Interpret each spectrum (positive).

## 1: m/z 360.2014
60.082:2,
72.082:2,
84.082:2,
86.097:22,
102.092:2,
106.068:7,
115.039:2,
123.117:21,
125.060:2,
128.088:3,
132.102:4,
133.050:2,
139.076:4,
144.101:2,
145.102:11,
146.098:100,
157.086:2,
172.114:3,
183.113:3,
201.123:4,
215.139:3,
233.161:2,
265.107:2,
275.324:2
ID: Fragments with one fitting formula: 123.117 C9H15+, 86.097 C5H12N+. RT = 7.4 min CE 30.

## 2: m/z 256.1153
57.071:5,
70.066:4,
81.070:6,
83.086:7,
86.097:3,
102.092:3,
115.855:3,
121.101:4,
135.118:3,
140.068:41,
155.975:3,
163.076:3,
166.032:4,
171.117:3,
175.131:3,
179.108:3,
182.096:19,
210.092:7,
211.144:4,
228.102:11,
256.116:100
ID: Tentatively Methyl pantothenate, COC(=O)CCNC(=O)C(O)C(C)(C)CO (C10H19NO5, [M+Na]+). Class: Carboxylic acids and derivatives. Another ion of the same compound would help confirm this. RT = 7.4 min CE 30.
Peaks:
57.071 = C4H9+
70.066 = C4H8N+
81.070 = C6H9+
83.086 = C6H11+
86.097 = C5H12N+
102.092 = C5H12NO+
121.101 = C9H13+
135.118 = C10H15+
140.068 = C5H11NNaO2+
163.076 = C10H11O2+ (H8NNaO3 lost)
256.116 = precursor

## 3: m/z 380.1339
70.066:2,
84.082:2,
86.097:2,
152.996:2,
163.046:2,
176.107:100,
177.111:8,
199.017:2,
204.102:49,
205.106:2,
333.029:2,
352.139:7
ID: Best ion formula, uncertain: C18H22NO8+. RT = 7.6 min CE 30.
Peaks:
176.107 = C11H14NO+
204.102 = C12H14NO2+
352.139 = C17H22NO7+ (CO lost)

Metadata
Species: Mus musculus
Acquired on: Thermo Q Exactive Orbitrap
Treatment: sham surgery
Method: positive mode
Material: kidney
Strain: C57BL/6
Time: day 21 after surgery
Dataset: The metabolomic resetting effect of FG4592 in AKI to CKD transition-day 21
